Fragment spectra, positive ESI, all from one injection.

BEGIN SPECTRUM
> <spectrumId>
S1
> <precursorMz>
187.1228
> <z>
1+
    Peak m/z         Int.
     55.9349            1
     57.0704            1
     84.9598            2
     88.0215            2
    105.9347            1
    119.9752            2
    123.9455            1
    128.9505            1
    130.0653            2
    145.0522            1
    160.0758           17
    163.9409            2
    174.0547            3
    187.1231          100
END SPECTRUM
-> Small ions: 130.0653 C9H8N+, 57.0704 C4H9+. No confident formula. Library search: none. Elutes at 182 s.

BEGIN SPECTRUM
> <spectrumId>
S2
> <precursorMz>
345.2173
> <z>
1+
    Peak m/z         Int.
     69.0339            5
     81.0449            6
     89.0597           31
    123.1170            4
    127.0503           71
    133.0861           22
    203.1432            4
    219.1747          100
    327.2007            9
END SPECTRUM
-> Small ions: 133.0861 C6H13O3+, 127.0503 C5H7N2O2+, 89.0597 C4H9O2+, 81.0449 C4H5N2+, 69.0339 C4H5O+. No confident formula. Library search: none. Elutes at 185 s.

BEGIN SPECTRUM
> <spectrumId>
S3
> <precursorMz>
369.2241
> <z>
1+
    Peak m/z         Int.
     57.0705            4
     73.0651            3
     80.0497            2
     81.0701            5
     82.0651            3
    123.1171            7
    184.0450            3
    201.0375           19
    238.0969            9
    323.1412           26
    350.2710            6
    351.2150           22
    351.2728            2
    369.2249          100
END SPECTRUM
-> Mass differences fit H2O to 351.2150. Small ions: 123.1171 C9H15+, 82.0651 C5H8N+, 81.0701 C6H9+, 80.0497 C5H6N+, 73.0651 C4H9O+, 57.0705 C4H9+. No confident formula. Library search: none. Elutes at 187 s.

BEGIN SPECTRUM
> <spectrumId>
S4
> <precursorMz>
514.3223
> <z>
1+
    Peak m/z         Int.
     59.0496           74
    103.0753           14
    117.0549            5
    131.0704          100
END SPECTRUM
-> Ion C23H48NO11+, likely [M+NH4]+ of C23H44O11; structure open. Confidence 0.89. Elutes at 190 s.
Peak assignments: 59.0496 C3H7O+; 103.0753 C5H11O2+; 117.0549 C5H9O3+; 131.0704 C6H11O3+

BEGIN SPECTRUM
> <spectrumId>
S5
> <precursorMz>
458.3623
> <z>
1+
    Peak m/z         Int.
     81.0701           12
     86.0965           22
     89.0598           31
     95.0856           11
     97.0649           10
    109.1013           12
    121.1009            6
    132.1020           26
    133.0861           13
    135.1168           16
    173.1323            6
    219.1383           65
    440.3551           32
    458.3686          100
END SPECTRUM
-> Small ions: 173.1323 C13H17+, 135.1168 C10H15+, 133.0861 C6H13O3+, 132.1020 C6H14NO2+, 121.1009 C9H13+, 109.1013 C8H13+, 97.0649 C6H9O+, 95.0856 C7H11+, 89.0598 C4H9O2+, 86.0965 C5H12N+, 81.0701 C6H9+. No confident formula. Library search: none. Elutes at 199 s.

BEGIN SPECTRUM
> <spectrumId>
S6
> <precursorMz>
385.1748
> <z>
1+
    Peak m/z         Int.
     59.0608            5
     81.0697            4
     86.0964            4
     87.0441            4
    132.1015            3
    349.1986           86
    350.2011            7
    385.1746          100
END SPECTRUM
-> Ion C18H31ClNaO5+, likely [M+Na]+ of C18H31ClO5; structure open. Confidence 0.88. Elutes at 202 s.
Peak assignments: 81.0697 C6H9+; 87.0441 C4H7O2+; 349.1986 C18H30NaO5+ (loss of HCl); 385.1746 C18H31ClNaO5+ precursor

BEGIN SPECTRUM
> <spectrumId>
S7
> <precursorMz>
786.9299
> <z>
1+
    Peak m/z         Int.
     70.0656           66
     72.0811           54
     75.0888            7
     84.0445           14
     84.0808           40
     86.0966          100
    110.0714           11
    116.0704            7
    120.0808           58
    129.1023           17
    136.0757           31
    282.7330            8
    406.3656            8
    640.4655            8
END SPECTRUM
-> Small ions: 136.0757 C8H10NO+, 129.1023 C6H13N2O+, 120.0808 C8H10N+, 116.0704 C5H10NO2+, 86.0966 C5H12N+, 84.0808 C5H10N+, 84.0445 C4H6NO+, 72.0811 C4H10N+, 70.0656 C4H8N+. No confident formula. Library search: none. Elutes at 203 s.

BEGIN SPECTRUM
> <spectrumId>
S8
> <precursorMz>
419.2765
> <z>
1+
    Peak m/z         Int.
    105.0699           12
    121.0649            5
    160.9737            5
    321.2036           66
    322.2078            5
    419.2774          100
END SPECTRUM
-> Tentative composition C23H40NaO5+. Confidence 0.61. Elutes at 212 s.
Peak assignments: 105.0699 C8H9+; 121.0649 C8H9O+; 321.2036 C17H30NaO4+ (loss of C6H10O); 419.2774 C23H40NaO5+ precursor

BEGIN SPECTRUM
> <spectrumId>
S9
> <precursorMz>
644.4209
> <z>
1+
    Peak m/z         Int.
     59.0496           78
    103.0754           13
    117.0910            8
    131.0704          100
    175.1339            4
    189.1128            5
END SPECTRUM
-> Ion C30H62NO13+, likely [M+NH4]+ of C30H58O13; structure open. Confidence 0.89. Elutes at 220 s.
Peak assignments: 59.0496 C3H7O+; 103.0754 C5H11O2+; 117.0910 C6H13O2+; 131.0704 C6H11O3+; 175.1339 C9H19O3+; 189.1128 C9H17O4+

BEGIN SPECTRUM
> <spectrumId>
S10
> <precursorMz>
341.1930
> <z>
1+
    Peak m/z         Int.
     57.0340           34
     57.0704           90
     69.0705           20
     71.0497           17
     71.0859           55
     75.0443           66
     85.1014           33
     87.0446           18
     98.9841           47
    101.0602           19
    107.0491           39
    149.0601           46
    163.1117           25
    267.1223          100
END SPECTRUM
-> Ion C18H29O6+, likely [M+H]+ of C18H28O6; structure open. Confidence 0.87. Elutes at 222 s.
Peak assignments: 57.0340 C3H5O+; 57.0704 C4H9+; 69.0705 C5H9+; 71.0497 C4H7O+; 71.0859 C5H11+; 75.0443 C3H7O2+; 85.1014 C6H13+; 87.0446 C4H7O2+; 101.0602 C5H9O2+; 107.0491 C7H7O+; 149.0601 C9H9O2+; 163.1117 C11H15O+; 267.1223 C14H19O5+ (loss of C4H10O)
Possible structures for C18H28O6 [M+H]+ (probability): CC(C)(C)c1cc(CCC(=O)OCC(CO)(CO)CO)ccc1O (in silico), p=0.21; something else, p=0.79

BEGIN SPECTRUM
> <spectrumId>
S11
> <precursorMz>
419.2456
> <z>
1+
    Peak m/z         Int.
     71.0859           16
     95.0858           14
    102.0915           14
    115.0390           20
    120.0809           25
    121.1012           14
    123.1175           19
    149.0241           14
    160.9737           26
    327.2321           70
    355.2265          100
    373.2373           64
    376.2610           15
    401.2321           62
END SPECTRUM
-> Small ions: 123.1175 C9H15+, 121.1012 C9H13+, 120.0809 C8H10N+, 115.0390 C5H7O3+, 102.0915 C5H12NO+, 95.0858 C7H11+, 71.0859 C5H11+. Candidate ion formulas, none certain: C22H32FN4O3+ (81% of fragment height). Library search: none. Elutes at 224 s.

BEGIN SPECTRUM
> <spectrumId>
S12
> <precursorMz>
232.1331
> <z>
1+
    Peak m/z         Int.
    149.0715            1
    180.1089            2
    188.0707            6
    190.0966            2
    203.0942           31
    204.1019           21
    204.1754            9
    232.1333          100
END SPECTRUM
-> Likely 7-Diethylamino-4-methylcoumarin, CCN(CC)c1ccc2c(C)cc(=O)oc2c1 (C14H17NO2, [M+H]+). Class: Coumarins and derivatives. Confidence 0.84. Elutes at 226 s.
Peak assignments: 188.0707 C11H10NO2+ (loss of C3H8); 203.0942 C12H13NO2+•; 204.1019 C12H14NO2+ (loss of C2H4); 232.1333 C14H18NO2+ precursor
Possible structures for C14H17NO2 [M+H]+ (probability): 7-Diethylamino-4-methylcoumarin, CCN(CC)c1ccc2c(C)cc(=O)oc2c1, p=0.84; something else, p=0.16

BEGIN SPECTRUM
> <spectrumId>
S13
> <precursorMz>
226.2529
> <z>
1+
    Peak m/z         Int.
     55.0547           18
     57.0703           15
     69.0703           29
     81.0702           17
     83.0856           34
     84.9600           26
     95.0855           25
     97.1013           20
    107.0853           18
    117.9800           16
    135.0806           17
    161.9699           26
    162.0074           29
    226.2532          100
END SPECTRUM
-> Tentative composition C15H32N+. Elutes at 230 s.

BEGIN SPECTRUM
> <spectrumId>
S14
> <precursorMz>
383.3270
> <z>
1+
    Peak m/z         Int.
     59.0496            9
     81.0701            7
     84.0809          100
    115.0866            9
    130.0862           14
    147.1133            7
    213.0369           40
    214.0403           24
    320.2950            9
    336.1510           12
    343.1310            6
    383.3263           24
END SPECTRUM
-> Ion C22H43N2O3+, likely [M+H]+ of C22H42N2O3; structure open. Confidence 0.87. Elutes at 235 s.
Peak assignments: 59.0496 C3H7O+; 81.0701 C6H9+; 84.0809 C5H10N+; 115.0866 C5H11N2O+; 130.0862 C6H12NO2+; 147.1133 C6H15N2O2+; 320.2950 C21H38NO+ (loss of CH5NO2); 383.3263 C22H43N2O3+ precursor

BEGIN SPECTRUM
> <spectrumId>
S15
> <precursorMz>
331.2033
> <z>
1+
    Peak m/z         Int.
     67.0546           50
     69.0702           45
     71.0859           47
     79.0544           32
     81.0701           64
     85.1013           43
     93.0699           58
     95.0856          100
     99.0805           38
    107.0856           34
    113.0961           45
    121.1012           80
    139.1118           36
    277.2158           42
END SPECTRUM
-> Small ions: 139.1118 C9H15O+, 121.1012 C9H13+, 107.0856 C8H11+, 99.0805 C6H11O+, 95.0856 C7H11+, 93.0699 C7H9+, 85.1013 C6H13+, 81.0701 C6H9+, 79.0544 C6H7+, 71.0859 C5H11+, 69.0702 C5H9+, 67.0546 C5H7+. Candidate ion formulas, none certain: C17H32O4P+ (91% of fragment height); C19H32KO2+ (96% of fragment height). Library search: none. Elutes at 246 s.

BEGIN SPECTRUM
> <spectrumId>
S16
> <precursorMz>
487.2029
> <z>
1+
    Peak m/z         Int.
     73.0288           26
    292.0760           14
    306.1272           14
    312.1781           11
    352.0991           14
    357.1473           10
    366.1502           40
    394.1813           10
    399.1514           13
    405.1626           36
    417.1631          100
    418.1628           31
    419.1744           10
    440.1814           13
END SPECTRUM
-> Small ions: 73.0288 C3H5O2+. No confident formula. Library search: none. Elutes at 254 s.

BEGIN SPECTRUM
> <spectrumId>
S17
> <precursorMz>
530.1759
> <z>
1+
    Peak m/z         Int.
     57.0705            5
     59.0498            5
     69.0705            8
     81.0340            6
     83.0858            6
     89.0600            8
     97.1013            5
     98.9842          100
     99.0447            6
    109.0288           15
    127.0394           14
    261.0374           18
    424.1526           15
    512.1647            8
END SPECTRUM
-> Small ions: 127.0394 C6H7O3+, 109.0288 C6H5O2+, 99.0447 C5H7O2+, 97.1013 C7H13+, 89.0600 C4H9O2+, 83.0858 C6H11+, 81.0340 C5H5O+, 69.0705 C5H9+, 57.0705 C4H9+. Candidate ion formulas, none certain: C21H34NNaO11P+ (97% of fragment height). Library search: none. Elutes at 255 s.

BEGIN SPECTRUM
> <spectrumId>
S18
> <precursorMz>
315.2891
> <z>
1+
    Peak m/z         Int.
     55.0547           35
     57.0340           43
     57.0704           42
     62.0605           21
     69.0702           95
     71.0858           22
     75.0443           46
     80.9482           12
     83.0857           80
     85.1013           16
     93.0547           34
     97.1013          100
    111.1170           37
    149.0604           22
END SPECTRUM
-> Probably MG O-16:1, C19H38O3, as [M+H]+. Confidence 0.71. Elutes at 313 s.
Peak assignments: 55.0547 C4H7+; 57.0340 C3H5O+; 57.0704 C4H9+; 69.0702 C5H9+; 71.0858 C5H11+; 75.0443 C3H7O2+; 83.0857 C6H11+; 85.1013 C6H13+; 93.0547 C3H9O3+; 97.1013 C7H13+; 111.1170 C8H15+

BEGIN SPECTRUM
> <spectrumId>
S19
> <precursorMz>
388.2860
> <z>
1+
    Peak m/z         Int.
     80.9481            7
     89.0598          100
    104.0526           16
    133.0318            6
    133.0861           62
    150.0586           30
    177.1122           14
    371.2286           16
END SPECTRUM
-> Small ions: 133.0861 C6H13O3+, 89.0598 C4H9O2+. No confident formula. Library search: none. Elutes at 323 s.

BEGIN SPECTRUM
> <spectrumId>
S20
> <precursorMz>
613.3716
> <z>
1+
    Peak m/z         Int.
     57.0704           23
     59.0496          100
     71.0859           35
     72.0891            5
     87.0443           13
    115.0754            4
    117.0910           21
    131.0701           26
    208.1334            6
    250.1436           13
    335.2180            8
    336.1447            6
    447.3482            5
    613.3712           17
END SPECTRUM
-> Small ions: 117.0910 C6H13O2+, 87.0443 C4H7O2+, 71.0859 C5H11+, 59.0496 C3H7O+, 57.0704 C4H9+. No confident formula. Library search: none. Elutes at 328 s.

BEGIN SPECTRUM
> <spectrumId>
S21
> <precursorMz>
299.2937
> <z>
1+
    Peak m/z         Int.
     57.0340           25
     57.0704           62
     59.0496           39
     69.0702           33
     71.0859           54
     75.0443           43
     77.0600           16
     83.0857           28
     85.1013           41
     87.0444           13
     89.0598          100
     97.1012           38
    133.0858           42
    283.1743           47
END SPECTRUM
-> Tentative composition C19H39O2+. Confidence 0.70. Elutes at 330 s.
Peak assignments: 57.0340 C3H5O+; 57.0704 C4H9+; 59.0496 C3H7O+; 69.0702 C5H9+; 71.0859 C5H11+; 75.0443 C3H7O2+; 77.0600 C3H9O2+; 83.0857 C6H11+; 85.1013 C6H13+; 87.0444 C4H7O2+; 97.1012 C7H13+
Possible structures for C19H38O2 [M+H]+ (probability): 2-pentadecyl-1,3-dioxane, CCCCCCCCCCCCCCCC1OCCCO1, p=0.06; 2,2-dimethyl-4-tetradecyl-1,3-dioxolane, CCCCCCCCCCCCCCC1COC(C)(C)O1, p=0.05; something else, p=0.89

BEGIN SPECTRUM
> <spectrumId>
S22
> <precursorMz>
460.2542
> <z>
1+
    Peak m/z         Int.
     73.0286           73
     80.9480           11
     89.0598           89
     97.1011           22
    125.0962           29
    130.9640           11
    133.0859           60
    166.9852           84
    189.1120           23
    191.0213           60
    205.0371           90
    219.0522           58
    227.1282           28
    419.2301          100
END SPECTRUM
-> Small ions: 125.0962 C8H13O+, 97.1011 C7H13+, 89.0598 C4H9O2+, 73.0286 C3H5O2+. No confident formula. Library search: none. Elutes at 331 s.

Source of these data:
Source given for the study: environmental samples
Instrument: Q Exactive
Preparation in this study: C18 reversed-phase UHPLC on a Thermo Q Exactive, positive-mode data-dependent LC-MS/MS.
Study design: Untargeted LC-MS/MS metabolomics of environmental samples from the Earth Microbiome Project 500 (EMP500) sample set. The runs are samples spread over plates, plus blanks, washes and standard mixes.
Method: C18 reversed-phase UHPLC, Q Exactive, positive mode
Study: EMP 500 Metabolomics
